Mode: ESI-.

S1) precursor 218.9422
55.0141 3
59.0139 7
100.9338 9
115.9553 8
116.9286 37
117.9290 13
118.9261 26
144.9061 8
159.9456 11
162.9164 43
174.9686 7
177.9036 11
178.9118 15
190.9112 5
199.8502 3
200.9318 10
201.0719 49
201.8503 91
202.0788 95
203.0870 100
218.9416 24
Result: No annotation. The spectrum may be mixed. Retention time: 389 s. CE 40.

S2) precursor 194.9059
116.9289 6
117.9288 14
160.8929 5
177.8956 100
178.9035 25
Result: Likely inorganic or metal-containing ion. (p = 0.80). Retention time: 389 s. CE 40.

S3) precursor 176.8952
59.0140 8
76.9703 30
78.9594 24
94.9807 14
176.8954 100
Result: Likely inorganic or metal-containing ion. (p = 0.80). Retention time: 387 s. CE 40.

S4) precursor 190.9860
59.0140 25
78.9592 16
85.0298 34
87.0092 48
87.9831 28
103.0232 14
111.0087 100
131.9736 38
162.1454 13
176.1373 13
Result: Candidate ion formulas, none certain: C5H4ClN2O4- (69% of fragment height). Retention time: 384 s. CE 40.

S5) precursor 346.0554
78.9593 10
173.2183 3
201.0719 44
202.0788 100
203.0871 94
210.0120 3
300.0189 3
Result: Tentative composition C10H13N5O7P-. Some main peaks are unassigned, so the spectrum may be mixed. Retention time: 386 s. CE 50.

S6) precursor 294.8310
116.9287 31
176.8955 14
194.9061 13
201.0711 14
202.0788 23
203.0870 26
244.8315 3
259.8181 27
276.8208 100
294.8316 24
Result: Likely inorganic or metal-containing ion. This scan alone may not settle the call. (p = 0.78). Retention time: 387 s. CE 40.

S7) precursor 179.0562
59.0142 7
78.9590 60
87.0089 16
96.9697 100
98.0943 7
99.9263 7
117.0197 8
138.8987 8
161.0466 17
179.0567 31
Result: Tentative composition C6H11O6-. The spectrum may be mixed. Retention time: 390 s. CE 30.

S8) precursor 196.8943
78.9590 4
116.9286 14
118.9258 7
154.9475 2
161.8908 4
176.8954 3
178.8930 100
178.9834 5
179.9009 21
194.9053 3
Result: Likely inorganic or metal-containing ion. (p = 0.80) The spectrum may be mixed. Retention time: 391 s. CE 40.

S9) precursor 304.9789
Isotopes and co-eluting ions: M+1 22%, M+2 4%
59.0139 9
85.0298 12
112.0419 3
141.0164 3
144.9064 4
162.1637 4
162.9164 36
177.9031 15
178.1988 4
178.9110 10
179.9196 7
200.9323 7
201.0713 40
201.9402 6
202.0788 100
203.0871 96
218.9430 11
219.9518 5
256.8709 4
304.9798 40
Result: No confident match or formula. Retention time: 388 s. CE 40.

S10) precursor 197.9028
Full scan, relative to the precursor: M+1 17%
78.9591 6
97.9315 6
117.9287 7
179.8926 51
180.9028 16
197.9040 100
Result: Likely inorganic or metal-containing ion. (p = 0.80). Retention time: 390 s. CE 40.

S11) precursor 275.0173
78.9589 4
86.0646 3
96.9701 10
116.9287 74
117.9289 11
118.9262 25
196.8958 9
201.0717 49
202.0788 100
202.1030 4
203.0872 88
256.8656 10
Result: Composition C6H12O10P-; not identified further. Some main peaks are unassigned, so the spectrum may be mixed. The spectrum may be mixed. Retention time: 386 s. CE 30.

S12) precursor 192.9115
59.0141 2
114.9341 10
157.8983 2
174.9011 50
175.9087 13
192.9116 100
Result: Likely inorganic or metal-containing ion. (p = 0.80). Retention time: 387 s. CE 40.

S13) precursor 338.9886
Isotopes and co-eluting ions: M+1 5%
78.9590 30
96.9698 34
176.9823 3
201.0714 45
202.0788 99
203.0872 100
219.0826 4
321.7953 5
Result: Tentative composition C6H13O12P2-. Some main peaks are unassigned, so the spectrum may be mixed. Retention time: 389 s. CE 50.

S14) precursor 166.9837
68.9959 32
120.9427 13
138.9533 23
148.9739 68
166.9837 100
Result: Likely inorganic or metal-containing ion. (p = 0.65). Retention time: 388 s. CE 40.

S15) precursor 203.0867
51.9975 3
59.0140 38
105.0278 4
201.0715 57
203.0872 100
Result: Tentative composition C16H11-. Retention time: 388 s. CE 40.

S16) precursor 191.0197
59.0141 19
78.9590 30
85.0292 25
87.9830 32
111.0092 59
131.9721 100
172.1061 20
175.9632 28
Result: Composition C6H7O7-; not identified further. Some main peaks are unassigned, so the spectrum may be mixed. The spectrum may be mixed. Retention time: 388 s. CE 30.

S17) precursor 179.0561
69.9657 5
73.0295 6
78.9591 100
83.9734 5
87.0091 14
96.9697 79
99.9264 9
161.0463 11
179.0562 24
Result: Tentative composition C6H11O6-. Some main peaks are unassigned, so the spectrum may be mixed. The spectrum may be mixed. Retention time: 385 s. CE 30.

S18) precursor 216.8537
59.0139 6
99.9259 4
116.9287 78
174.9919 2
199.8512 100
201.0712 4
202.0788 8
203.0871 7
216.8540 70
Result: Likely inorganic or metal-containing ion. (p = 0.80). Retention time: 387 s. CE 40.

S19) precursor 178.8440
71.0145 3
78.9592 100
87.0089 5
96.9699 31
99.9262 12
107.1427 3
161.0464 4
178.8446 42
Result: Likely inorganic or metal-containing ion. (p = 0.80) The spectrum may be mixed. Retention time: 385 s. CE 40.

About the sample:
Acquired on: Thermo Orbitrap Exploris 120
Run type: pooled QC
Sample: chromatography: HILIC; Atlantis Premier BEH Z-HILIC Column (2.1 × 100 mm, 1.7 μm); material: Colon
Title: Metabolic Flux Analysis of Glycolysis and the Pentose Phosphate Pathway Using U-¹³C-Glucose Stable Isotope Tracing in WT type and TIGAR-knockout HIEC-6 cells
